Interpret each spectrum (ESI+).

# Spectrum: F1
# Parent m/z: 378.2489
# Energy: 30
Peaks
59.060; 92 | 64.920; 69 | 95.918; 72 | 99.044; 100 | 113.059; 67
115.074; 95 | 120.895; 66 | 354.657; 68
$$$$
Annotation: Ion formula C18H36NO7+; adduct and structure open. This scan alone may not settle the call. Much of the strong signal is not assigned to this ion. The spectrum may be mixed. tR 15.2 min.

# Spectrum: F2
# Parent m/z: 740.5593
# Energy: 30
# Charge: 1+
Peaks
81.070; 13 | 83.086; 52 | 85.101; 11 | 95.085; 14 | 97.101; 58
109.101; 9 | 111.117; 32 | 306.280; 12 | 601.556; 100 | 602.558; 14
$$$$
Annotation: Ion formula C42H79NO7P+; adduct and structure open. Likely class: Glycerophospholipids. This scan alone may not settle the call. (p = 0.93). tR 15.2 min.
Peaks: 601.556 C40H73O3+ | 111.117 C8H15+ | 109.101 C8H13+ | 97.101 C7H13+ | 95.085 C7H11+ | 85.101 C6H13+ | 83.086 C6H11+ | 81.070 C6H9+

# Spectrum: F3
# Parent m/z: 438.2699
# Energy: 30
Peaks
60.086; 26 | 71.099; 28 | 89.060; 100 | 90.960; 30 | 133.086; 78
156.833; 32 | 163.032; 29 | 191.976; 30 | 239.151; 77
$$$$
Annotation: Tentative composition C20H40NO9+. Another ion of the same compound would help confirm this. (p = 0.65) The spectrum may be mixed. tR 15.2 min.
Peaks: 239.151 C13H21NO3+• | 133.086 C6H13O3+ | 89.060 C4H9O2+

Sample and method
Sample origin: Caenorhabditis elegans
Acquired on: Thermo Orbitrap ID-X Tribrid
Method: positive mode lipidomics, C18
Time: day 1 adult
Genotype: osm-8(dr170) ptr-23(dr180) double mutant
Material: whole worms (day 1 adults)
Medium: NGM plates with OP50, 51 mM NaCl
Sample metadata: sample source: C.Elegans tissue
Study: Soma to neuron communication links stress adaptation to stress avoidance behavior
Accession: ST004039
